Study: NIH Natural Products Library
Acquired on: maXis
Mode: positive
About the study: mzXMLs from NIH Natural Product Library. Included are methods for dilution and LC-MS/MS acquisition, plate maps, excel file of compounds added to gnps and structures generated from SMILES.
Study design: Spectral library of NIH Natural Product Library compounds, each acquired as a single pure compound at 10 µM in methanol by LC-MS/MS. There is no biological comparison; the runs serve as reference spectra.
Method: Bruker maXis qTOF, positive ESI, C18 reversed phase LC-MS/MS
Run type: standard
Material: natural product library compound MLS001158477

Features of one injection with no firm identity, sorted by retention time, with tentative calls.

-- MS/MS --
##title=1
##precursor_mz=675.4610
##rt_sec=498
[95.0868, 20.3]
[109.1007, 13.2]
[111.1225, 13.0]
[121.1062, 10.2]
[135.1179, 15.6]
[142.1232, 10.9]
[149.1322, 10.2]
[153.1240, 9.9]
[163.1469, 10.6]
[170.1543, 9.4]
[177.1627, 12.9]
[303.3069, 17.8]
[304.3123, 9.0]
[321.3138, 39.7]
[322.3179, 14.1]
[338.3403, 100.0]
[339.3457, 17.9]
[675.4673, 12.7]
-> Fragments with one fitting formula: 135.1179 C10H15+, 95.0868 C7H11+. No confident formula. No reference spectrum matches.

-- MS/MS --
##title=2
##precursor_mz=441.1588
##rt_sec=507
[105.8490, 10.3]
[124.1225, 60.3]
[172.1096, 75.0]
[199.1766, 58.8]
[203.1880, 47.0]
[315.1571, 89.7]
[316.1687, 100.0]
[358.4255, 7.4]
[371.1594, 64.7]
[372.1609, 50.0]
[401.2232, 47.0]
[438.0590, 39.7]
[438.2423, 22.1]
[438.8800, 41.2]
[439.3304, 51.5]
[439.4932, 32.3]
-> Ranked ion formulas (unconfirmed): C22H25N4O4S+ 0.09. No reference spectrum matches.

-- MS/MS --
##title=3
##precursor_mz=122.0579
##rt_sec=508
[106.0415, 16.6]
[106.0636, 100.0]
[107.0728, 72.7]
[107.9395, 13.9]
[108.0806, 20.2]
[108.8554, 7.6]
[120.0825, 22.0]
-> Best ion formula, uncertain: C7H8NO+. Some main peaks are unassigned, so the spectrum may be mixed.

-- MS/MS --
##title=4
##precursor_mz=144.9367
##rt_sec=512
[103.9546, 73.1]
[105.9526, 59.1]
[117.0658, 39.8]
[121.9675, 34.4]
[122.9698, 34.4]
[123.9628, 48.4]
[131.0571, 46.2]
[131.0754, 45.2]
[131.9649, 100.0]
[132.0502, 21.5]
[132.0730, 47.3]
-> Likely inorganic or metal-containing ion. A better scan would help confirm this. (p = 0.67)

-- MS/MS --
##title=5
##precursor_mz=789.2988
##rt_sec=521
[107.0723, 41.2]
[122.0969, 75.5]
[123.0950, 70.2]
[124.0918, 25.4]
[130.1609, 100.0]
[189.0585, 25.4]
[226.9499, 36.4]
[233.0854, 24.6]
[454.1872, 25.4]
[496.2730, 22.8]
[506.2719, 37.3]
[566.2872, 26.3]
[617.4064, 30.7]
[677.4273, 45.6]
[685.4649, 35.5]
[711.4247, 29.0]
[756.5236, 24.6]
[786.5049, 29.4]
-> Fragments with one fitting formula: 130.1609 C8H20N+. No confident formula. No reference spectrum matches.

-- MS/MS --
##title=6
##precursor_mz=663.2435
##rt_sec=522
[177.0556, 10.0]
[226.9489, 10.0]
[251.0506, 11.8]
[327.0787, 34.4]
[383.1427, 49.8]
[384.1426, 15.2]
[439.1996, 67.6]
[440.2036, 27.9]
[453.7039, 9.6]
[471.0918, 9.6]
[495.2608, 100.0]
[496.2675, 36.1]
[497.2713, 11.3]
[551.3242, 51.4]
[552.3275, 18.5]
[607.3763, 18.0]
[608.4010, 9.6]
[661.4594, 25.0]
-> No confident formula. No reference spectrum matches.

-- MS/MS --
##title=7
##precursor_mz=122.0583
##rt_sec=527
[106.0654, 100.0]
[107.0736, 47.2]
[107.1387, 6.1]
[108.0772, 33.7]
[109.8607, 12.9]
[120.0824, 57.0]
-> Best ion formula, uncertain: C7H8NO+.

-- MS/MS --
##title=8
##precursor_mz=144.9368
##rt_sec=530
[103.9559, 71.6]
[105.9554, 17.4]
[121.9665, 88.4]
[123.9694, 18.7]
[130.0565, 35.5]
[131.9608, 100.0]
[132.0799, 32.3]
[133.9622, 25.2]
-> Likely inorganic or metal-containing ion. (p = 0.80)
